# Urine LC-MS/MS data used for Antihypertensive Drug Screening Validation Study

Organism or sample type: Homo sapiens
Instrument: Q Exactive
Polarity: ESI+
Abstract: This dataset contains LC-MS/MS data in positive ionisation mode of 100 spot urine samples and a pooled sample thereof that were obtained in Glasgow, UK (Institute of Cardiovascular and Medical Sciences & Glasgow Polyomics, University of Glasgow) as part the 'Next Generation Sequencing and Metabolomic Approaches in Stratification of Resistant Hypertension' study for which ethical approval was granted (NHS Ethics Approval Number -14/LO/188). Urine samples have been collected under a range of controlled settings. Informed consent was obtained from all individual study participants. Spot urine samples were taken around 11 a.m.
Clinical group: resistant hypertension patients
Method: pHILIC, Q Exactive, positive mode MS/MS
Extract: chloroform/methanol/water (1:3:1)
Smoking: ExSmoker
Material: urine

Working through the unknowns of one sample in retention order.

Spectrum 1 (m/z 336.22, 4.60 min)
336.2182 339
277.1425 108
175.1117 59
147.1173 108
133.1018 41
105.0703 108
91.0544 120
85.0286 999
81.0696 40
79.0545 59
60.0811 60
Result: Fragments with one fitting formula: 147.1173 C11H15+, 105.0703 C8H9+, 91.0544 C7H7+, 85.0286 C4H5O2+, 79.0545 C6H7+, 60.0811 C3H10N+. No formula scored well. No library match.

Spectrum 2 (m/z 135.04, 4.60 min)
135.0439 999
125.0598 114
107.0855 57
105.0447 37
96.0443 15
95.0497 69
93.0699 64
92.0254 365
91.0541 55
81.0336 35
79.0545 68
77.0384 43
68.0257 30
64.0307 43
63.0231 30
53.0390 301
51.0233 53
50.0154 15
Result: Fragments with one fitting formula: 81.0336 C5H5O+, 79.0545 C6H7+. No formula scored well. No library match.

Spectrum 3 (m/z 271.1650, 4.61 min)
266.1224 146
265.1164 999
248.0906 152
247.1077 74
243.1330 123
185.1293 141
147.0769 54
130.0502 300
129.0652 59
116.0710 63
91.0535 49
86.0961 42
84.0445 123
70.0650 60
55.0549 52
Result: Fragments with one fitting formula: 147.0769 C5H11N2O3+, 130.0502 C5H8NO3+, 116.0710 C5H10NO2+, 84.0445 C4H6NO+, 70.0650 C4H8N+. No formula scored well. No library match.

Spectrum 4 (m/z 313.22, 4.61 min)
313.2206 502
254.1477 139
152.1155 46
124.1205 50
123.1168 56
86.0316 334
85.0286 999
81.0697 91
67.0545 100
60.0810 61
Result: Tentative composition C17H30NO4+. What was isolated is the M+1 isotope of that ion. (p = 0.62)

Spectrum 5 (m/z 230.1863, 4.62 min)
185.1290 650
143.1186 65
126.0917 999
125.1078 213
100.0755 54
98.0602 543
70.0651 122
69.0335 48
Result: Fragments with one fitting formula: 126.0917 C7H12NO+, 125.1078 C7H13N2+, 100.0755 C5H10NO+, 98.0602 C5H8NO+, 70.0651 C4H8N+. No formula scored well. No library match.

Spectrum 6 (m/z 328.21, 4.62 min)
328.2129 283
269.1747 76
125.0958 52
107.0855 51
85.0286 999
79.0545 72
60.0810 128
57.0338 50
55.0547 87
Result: Fragments with one fitting formula: 125.0958 C8H13O+, 107.0855 C8H11+, 85.0286 C4H5O2+, 79.0545 C6H7+, 60.0810 C3H10N+, 57.0338 C3H5O+, 55.0547 C4H7+. No formula scored well. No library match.

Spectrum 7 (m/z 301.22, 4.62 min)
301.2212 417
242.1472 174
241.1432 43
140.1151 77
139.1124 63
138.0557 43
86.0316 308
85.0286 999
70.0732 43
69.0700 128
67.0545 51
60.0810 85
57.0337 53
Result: Tentative composition C16H30NO4+. What was isolated is the M+1 isotope of that ion. (p = 0.77)

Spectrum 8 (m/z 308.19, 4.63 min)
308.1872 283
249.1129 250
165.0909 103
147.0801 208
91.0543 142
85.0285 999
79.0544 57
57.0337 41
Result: Fragments with one fitting formula: 91.0543 C7H7+, 85.0285 C4H5O2+, 79.0544 C6H7+. No formula scored well. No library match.

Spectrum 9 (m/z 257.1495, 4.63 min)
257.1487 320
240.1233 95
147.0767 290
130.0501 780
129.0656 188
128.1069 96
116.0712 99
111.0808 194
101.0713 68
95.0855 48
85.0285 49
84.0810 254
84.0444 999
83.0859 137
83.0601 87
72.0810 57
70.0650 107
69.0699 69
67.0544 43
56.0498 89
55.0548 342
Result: Fragments with one fitting formula: 147.0767 C5H11N2O3+, 130.0501 C5H8NO3+, 129.0656 C5H9N2O2+, 128.1069 C7H14NO+, 116.0712 C5H10NO2+, 111.0808 C7H11O+, 101.0713 C4H9N2O+, 84.0810 C5H10N+, 84.0444 C4H6NO+, 83.0859 C6H11+, 83.0601 C4H7N2+, 72.0810 C4H10N+, 70.0650 C4H8N+, 69.0699 C5H9+, 56.0498 C3H6N+, 55.0548 C4H7+. No formula scored well. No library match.

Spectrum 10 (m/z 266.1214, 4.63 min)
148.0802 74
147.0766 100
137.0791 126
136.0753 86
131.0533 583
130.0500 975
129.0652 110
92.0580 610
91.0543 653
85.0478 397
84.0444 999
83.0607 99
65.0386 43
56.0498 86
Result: [M+H]+ of C13H16N2O4, probably Phenylacetylglutamine, NC(=O)CCC(NC(=O)Cc1ccccc1)C(=O)O. Class: Carboxylic acids and derivatives. What was isolated is the M+1 isotope of that ion. (p = 0.85)

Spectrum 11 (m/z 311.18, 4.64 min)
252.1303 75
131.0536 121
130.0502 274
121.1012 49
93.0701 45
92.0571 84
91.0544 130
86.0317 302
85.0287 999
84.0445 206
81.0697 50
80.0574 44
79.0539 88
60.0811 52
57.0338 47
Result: Fragments with one fitting formula: 91.0544 C7H7+, 85.0287 C4H5O2+, 84.0445 C4H6NO+, 81.0697 C6H9+, 79.0539 C6H7+, 60.0811 C3H10N+. No formula scored well. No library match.

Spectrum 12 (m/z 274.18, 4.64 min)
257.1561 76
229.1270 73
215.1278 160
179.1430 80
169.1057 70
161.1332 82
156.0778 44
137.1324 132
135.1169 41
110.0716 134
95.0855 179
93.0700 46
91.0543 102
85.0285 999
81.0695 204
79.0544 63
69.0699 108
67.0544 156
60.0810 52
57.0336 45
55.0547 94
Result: Fragments with one fitting formula: 137.1324 C10H17+, 110.0716 C5H8N3+, 95.0855 C7H11+, 91.0543 C7H7+, 85.0285 C4H5O2+, 81.0695 C6H9+, 79.0544 C6H7+, 69.0699 C5H9+, 67.0544 C5H7+, 60.0810 C3H10N+, 55.0547 C4H7+. No formula scored well. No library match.

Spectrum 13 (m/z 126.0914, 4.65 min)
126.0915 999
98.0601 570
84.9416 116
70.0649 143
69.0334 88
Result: Fragments with one fitting formula: 98.0601 C5H8NO+, 70.0649 C4H8N+, 69.0334 C4H5O+. No formula scored well. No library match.

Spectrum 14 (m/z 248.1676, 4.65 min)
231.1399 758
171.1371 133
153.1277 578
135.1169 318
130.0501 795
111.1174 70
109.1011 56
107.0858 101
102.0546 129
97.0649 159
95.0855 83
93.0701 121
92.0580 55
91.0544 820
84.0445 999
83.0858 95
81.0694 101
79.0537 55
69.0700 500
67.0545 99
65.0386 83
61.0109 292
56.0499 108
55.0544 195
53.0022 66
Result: Fragments with one fitting formula: 111.1174 C8H15+, 102.0546 C4H8NO2+, 83.0858 C6H11+, 69.0700 C5H9+, 56.0499 C3H6N+, 55.0544 C4H7+. No formula scored well. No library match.

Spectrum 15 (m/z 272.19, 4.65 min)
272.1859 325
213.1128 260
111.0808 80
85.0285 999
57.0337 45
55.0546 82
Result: Fragments with one fitting formula: 55.0546 C4H7+. No formula scored well. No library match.

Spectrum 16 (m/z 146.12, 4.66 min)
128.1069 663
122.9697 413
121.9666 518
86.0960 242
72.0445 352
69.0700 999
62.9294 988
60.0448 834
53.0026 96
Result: Fragments with one fitting formula: 60.0448 C2H6NO+. No formula scored well. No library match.
